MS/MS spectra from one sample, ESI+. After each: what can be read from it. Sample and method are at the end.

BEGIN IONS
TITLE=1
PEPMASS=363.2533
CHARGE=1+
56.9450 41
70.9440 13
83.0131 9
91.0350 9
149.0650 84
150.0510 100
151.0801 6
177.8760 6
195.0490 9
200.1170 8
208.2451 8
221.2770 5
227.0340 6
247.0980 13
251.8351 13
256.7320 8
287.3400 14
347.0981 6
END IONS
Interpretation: Best ion formula, uncertain: C22H35O4+. This scan alone may not settle the call. Much of the strong signal is not assigned to this ion. Retention 58.4 min.

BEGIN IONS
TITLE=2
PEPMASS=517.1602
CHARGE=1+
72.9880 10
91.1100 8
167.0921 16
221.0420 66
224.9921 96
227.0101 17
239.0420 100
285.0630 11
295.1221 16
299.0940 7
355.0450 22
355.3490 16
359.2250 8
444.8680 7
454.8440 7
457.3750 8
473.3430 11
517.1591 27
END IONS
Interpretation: Candidate ion formulas, none certain: C20H29N4O10S+ 0.10. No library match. Retention 58.4 min.

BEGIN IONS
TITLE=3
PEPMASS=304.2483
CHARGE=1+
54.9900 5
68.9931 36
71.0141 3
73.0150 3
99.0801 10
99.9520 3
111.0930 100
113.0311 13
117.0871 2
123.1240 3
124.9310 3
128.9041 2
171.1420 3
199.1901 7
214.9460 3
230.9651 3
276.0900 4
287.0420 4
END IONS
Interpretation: Best ion formula, uncertain: C16H34NO4+. Much of the strong signal is not assigned to this ion. Retention 58.4 min.

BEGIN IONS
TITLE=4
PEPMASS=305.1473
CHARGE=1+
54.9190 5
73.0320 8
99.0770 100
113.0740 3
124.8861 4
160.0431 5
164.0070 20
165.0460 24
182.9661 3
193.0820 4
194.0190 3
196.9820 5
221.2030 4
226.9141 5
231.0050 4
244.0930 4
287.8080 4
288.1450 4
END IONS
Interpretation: Best ion formula, uncertain: C14H22N2NaO4+. This ion alone may not settle the call. Retention 58.4 min.

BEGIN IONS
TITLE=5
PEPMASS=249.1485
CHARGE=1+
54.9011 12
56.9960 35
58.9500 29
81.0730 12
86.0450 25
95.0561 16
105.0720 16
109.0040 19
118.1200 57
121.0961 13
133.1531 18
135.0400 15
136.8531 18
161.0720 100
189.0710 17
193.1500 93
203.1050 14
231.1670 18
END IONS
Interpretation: Best ion formula, uncertain: C15H21O3+. Much of the strong signal is not assigned to this ion. Retention 58.4 min.

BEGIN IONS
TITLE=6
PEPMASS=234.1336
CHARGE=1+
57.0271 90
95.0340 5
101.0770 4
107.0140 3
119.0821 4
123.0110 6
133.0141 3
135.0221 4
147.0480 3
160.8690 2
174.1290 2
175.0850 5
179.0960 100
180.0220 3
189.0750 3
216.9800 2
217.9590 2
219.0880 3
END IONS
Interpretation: Best ion formula, uncertain: C10H20NO5+. Much of the strong signal is not assigned to this ion. Retention 58.4 min.

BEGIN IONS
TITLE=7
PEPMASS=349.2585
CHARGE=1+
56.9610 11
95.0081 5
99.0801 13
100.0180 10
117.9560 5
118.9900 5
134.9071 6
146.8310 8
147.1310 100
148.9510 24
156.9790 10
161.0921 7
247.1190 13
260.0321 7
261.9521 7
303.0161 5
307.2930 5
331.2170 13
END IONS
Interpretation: No confident formula. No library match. Retention 58.4 min.

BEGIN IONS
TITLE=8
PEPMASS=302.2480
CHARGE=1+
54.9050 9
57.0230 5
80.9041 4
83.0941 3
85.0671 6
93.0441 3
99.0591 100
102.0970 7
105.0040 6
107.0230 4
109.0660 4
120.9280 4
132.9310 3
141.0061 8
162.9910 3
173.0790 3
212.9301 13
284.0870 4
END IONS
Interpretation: Best ion formula, uncertain: C20H32NO+. Much of the strong signal is not assigned to this ion. Retention 58.4 min.

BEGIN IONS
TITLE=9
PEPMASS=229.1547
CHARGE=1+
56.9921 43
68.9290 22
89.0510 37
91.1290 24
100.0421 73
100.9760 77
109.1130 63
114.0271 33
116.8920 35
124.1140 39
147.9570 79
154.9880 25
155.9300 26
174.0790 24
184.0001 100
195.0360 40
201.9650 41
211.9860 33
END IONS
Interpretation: Best ion formula, uncertain: C11H21N2O3+. This scan alone may not settle the call. Much of the strong signal is not assigned to this ion. Retention 58.4 min.

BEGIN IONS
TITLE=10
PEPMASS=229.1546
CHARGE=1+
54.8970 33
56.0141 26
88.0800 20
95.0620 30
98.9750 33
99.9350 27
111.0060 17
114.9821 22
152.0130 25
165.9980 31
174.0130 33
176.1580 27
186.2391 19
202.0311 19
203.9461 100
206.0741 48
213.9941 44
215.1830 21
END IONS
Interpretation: Best ion formula, uncertain: C11H21N2O3+. This scan alone may not settle the call. Much of the strong signal is not assigned to this ion. Retention 58.4 min.

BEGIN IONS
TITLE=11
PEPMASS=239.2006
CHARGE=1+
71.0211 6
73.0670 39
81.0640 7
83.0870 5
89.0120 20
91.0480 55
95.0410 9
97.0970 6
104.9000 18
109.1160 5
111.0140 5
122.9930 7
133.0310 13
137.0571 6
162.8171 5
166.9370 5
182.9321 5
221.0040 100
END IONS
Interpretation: Best ion formula, uncertain: C15H27O2+. Much of the strong signal is not assigned to this ion. Retention 58.4 min.

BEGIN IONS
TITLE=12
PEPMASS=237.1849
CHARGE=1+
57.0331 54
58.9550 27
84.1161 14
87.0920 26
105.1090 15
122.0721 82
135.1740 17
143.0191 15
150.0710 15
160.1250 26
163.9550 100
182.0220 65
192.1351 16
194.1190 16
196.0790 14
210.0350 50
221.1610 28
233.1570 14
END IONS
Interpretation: Best ion formula, uncertain: C15H25O2+. Much of the strong signal is not assigned to this ion. Retention 58.4 min.

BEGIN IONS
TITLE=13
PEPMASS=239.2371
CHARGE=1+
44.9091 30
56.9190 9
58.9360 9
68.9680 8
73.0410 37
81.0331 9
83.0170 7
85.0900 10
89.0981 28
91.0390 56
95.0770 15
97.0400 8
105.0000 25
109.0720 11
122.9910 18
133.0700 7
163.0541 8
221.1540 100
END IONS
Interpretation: No confident formula. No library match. Retention 58.4 min.

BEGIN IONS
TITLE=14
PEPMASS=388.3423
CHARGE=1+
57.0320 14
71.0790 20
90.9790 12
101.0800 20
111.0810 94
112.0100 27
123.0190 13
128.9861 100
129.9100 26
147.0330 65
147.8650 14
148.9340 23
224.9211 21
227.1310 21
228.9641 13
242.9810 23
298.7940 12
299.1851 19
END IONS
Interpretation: Best ion formula, uncertain: C22H46NO4+. Much of the strong signal is not assigned to this ion. Retention 58.4 min.

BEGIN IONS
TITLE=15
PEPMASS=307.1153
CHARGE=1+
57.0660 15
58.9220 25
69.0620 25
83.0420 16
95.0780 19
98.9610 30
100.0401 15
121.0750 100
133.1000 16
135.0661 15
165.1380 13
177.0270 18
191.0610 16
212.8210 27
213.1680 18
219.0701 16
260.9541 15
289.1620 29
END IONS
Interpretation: Best ion formula, uncertain: C14H20NaO6+. This ion alone may not settle the call. Much of the strong signal is not assigned to this ion. Retention 58.4 min.

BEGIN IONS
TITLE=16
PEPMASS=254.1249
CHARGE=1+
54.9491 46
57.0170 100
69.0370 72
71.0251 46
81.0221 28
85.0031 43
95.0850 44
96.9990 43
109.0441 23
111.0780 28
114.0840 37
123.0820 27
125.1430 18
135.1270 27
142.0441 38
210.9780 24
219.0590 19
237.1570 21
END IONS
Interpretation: No confident formula. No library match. Retention 58.4 min.

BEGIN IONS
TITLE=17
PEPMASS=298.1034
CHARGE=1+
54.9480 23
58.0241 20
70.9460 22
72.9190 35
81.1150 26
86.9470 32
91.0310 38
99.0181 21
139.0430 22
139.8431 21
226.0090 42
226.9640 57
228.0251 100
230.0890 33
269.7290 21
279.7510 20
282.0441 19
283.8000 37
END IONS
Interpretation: No confident formula. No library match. Retention 58.4 min.

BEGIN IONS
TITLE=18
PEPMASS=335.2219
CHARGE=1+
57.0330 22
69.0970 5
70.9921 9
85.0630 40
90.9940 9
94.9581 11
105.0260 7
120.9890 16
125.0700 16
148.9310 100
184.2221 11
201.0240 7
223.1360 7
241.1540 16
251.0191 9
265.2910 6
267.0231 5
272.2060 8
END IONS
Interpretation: Best ion formula, uncertain: C20H31O4+. Retention 58.4 min.

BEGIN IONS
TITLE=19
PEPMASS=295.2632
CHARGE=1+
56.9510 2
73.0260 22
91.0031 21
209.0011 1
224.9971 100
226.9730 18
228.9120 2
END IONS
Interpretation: Likely siloxane background ion. This scan alone may not settle the call. (p = 0.93). Retention 58.4 min.

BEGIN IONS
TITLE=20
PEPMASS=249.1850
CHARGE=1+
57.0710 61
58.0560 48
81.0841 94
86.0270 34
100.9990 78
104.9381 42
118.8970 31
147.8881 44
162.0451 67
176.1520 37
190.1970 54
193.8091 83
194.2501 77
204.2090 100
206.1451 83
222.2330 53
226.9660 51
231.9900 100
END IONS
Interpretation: Best ion formula, uncertain: C16H25O2+. This scan alone may not settle the call. Much of the strong signal is not assigned to this ion. Retention 58.4 min.

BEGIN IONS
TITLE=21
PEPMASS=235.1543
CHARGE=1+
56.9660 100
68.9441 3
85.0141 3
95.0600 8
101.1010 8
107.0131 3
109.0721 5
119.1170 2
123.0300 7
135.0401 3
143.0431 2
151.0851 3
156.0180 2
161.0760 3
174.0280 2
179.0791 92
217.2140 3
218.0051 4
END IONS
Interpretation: Ion formula C11H23O5+; adduct and structure open. This scan alone may not settle the call. Retention 58.4 min.

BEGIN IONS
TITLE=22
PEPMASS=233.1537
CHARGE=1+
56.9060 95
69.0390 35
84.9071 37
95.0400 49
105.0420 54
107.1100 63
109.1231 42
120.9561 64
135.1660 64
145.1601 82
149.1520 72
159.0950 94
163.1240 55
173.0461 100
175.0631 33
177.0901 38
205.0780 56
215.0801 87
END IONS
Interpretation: Best ion formula, uncertain: C15H21O2+. This scan alone may not settle the call. Much of the strong signal is not assigned to this ion. Retention 58.4 min.

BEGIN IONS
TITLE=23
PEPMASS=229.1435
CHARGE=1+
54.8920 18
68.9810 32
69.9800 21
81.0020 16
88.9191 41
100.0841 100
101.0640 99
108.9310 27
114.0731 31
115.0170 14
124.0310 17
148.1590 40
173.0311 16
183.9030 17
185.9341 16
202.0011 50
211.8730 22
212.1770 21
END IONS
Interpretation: No confident formula. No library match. Retention 58.4 min.

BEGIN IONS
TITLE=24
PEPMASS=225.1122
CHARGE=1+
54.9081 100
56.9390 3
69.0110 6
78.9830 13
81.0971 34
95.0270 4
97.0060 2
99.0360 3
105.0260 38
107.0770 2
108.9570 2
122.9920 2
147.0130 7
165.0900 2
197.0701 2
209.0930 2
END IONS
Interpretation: Ion formula C12H17O4+; adduct and structure open. This scan alone may not settle the call. Retention 58.4 min.

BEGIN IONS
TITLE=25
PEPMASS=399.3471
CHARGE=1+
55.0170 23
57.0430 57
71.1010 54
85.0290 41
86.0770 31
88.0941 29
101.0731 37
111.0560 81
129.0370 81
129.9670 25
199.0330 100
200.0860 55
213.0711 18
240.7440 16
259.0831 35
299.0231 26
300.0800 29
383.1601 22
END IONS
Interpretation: Best ion formula, uncertain: C24H47O4+. Much of the strong signal is not assigned to this ion. Retention 58.4 min.

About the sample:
Source: Homo sapiens
Acquired on: Orbitrap Eclipse
Study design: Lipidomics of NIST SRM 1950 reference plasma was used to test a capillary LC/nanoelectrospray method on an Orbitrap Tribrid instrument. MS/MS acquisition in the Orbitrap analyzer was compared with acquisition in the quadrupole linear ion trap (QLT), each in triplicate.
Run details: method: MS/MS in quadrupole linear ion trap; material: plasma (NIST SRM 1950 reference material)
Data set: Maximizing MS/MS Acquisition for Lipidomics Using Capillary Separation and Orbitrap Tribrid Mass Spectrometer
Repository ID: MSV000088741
